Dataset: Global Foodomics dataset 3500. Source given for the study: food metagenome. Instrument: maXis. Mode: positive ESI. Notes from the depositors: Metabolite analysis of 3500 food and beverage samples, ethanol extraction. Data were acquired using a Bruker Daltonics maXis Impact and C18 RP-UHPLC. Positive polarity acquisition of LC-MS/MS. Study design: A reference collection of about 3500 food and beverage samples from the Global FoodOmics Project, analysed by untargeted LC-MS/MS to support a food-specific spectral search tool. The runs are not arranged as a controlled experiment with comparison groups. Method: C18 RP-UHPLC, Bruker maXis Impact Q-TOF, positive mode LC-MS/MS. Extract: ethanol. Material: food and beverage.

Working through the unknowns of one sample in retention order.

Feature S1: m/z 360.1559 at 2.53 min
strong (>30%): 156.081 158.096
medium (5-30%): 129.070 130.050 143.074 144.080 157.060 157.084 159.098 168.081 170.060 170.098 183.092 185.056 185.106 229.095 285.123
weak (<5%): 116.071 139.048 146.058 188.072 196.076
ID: Likely formula C18H21N3O5 ([M+H]+, ion C18H22N3O5+). (p = 0.90).
Peak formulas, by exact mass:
- 116.071 = C5H10NO2+
- 129.070 = C10H9+
- 130.050 = C5H8NO3+
- 144.080 = C10H10N+
- 156.081 = C11H10N+
- 158.096 = C11H12N+
- 168.081 = C12H10N+
- 170.060 = C11H8NO+
- 183.092 = C12H11N2+
- 185.056 = C7H9N2O4+
- 196.076 = C13H10NO+
- 229.095 = C10H15NO5+•
- 285.123 = C16H17N2O3+ (C2H5NO2 lost)
Chance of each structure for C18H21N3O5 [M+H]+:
- CC1NC(C(=O)NC(CCC(=O)O)C(=O)O)Cc2c1[nH]c1ccccc21 (in silico), p=0.22
- something else, p=0.78

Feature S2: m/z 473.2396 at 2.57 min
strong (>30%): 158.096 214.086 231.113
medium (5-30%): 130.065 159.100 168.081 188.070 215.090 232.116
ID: Fragments with one fitting formula: 158.096 C11H12N+, 130.065 C9H8N+. Candidate ion formulas, none certain: C24H33N4O6+ (score 0.18, explains 91%).

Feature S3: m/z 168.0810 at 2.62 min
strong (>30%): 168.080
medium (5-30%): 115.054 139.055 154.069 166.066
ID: Composition C12H10N+; not identified further.

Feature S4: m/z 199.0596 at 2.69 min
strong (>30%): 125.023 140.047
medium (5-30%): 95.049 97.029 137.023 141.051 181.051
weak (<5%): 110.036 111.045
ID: [M+H]+ of C9H10O5; probably Syringic acid, COc1cc(C(=O)O)cc(OC)c1O or a near isomer. Likely class: Benzene and substituted derivatives. (p = 0.73).
Peak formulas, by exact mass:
- 95.049 = C6H7O+
- 97.029 = C5H5O2+
- 125.023 = C6H5O3+ (C3H6O2 lost)
- 137.023 = C7H5O3+ (C2H6O2 lost)
- 140.047 = C7H8O3+•
Chance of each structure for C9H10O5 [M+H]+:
- Syringic acid, COc1cc(C(=O)O)cc(OC)c1O, p=0.37
- something else, p=0.63

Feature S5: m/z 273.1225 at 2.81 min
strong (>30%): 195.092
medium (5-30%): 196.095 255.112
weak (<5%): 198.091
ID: Tentatively 4-(9H-Pyrido[3,4-b]indol-1-yl)-1,2,4-butanetriol, OCC(O)CC(O)c1nccc2c1[nH]c1ccccc12 (C15H16N2O3, [M+H]+). Likely class: Harmala alkaloids. (p = 0.54).
Peak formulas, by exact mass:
- 195.092 = C13H11N2+ (C2H6O3 lost)
- 198.091 = C13H12NO+ (C2H5NO2 lost)
Chance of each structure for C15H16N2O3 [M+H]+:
- 4-(9H-Pyrido[3,4-b]indol-1-yl)-1,2,4-butanetriol, OCC(O)CC(O)c1nccc2c1[nH]c1ccccc12, p=0.54
- Cc1cnc(C(O)C(O)CO)c2[nH]c3ccccc3c12 (in silico), p=0.03
- something else, p=0.43

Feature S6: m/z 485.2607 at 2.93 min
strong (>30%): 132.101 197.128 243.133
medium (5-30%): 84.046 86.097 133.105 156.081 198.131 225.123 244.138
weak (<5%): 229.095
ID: Ion formula probably C22H37N4O8+. (p = 0.90).
Peak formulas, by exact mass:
- 86.097 = C5H12N+
- 132.101 = C6H14NO2+
- 156.081 = C11H10N+
- 197.128 = C10H17N2O2+
- 225.123 = C11H17N2O3+
- 243.133 = C11H19N2O4+

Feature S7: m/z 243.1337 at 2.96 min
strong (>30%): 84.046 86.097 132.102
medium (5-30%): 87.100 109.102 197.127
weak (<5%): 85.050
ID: Composition C11H19N2O4+; not identified further. A better scan would help confirm this.

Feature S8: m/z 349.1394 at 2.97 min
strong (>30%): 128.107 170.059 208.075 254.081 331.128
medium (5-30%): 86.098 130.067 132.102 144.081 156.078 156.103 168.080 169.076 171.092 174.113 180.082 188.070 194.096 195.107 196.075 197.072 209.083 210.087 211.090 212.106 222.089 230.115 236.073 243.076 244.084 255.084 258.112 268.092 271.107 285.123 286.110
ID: Likely formula C17H20N2O6 ([M+H]+, ion C17H21N2O6+). (p = 0.72).
Peak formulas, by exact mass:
- 128.107 = C7H14NO+
- 132.102 = C6H14NO2+
- 144.081 = C10H10N+
- 168.080 = C12H10N+
- 169.076 = C11H9N2+
- 170.059 = C11H8NO+
- 171.092 = C11H11N2+
- 174.113 = C8H16NO3+
- 180.082 = C13H10N+
- 188.070 = C11H10NO2+
- 194.096 = C14H12N+
- 196.075 = C13H10NO+
- 208.075 = C14H10NO+
- 209.083 = C14H11NO+•
- 212.106 = C14H14NO+
- 222.089 = C12H14O4+•
- 243.076 = C13H11N2O3+
- 254.081 = C15H12NO3+ (C2H9NO3 lost)
- 271.107 = C15H15N2O3+ (C2H6O3 lost)
- 285.123 = C16H17N2O3+ (CH2O2 + H2O lost)
